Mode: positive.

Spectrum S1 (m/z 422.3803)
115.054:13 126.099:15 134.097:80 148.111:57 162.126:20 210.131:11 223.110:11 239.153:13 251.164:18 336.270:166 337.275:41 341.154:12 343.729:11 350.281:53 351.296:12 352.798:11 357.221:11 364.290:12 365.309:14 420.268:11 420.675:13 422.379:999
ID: Best ion formula, uncertain: C30H48N+. Retention time: 9.4 min.

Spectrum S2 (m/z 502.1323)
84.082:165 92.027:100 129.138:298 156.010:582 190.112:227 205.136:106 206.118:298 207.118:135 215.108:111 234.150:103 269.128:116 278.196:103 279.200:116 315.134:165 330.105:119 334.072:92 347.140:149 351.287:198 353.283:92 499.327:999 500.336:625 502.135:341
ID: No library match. Formula: undetermined. Low-mass fragments fit 129.138 C7H17N2+, 84.082 C5H10N+. Retention time: 2.3 min.

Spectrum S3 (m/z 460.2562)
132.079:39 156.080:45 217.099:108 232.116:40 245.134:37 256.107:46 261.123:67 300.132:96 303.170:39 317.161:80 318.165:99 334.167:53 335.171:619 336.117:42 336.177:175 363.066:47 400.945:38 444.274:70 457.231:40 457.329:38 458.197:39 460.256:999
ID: Assigned ions: 335.171 C16H23N4O4+, 334.167 C18H24NO5+, 317.161 C16H21N4O3+, 300.132 C11H18N5O5+, 217.099 C12H13N2O2+, 156.080 C11H10N+. Best ion formula, uncertain: C23H34N5O5+. Retention time: 3.1 min.
Structure candidates for C23H33N5O5 [M+H]+, most likely first: 14% CN1C(=O)c2cc(C(=O)N3CCC4(CC3)OCCO4)nn2CC1(C)C(=O)NC1CCCCC1 | 10% CCN1C(=O)c2cc(C(=O)N3CCC4(CC3)OCCO4)nn2CC1(C)C(=O)NC1CCCC1 | 76% none of these

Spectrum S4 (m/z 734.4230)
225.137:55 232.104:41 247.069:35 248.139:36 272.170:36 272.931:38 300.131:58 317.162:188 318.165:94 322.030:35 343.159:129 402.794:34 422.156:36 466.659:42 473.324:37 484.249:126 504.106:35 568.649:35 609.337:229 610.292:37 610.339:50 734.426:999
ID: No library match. Tentative formulas, best first: C36H65NO12P+ (84% of fragment height); C34H66NNaO12P+ (84% of fragment height). Retention time: 3.7 min.

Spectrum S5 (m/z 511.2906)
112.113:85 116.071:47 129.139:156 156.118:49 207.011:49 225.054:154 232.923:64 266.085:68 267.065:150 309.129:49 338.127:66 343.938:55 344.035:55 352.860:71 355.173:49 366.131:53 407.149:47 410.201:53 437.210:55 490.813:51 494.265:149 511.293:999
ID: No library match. Tentative formulas, best first: C26H40N4NaO5+ (69% of fragment height). Mass differences fit NH3 to 494.265. Low-mass fragments fit 129.139 C7H17N2+, 116.071 C5H10NO2+, 112.113 C7H14N+. Retention time: 2.1 min.

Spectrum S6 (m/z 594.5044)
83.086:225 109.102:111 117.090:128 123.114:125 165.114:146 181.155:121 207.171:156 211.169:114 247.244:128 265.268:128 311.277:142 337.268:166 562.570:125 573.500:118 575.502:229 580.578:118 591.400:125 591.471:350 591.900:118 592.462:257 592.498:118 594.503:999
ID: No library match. Formula: undetermined. Low-mass fragments fit 109.102 C8H13+, 83.086 C6H11+. Retention time: 9.1 min.

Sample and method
Organism or sample type: Homo sapiens
Mass spectrometer: impact
This injection: clinical group: healthy; method: C18 reverse phase, ESI positive, Maxis Impact HD; time: day 18; material: feces; extract: ethanol-water (9:1)
Study: Malawi Legume Study
Accession: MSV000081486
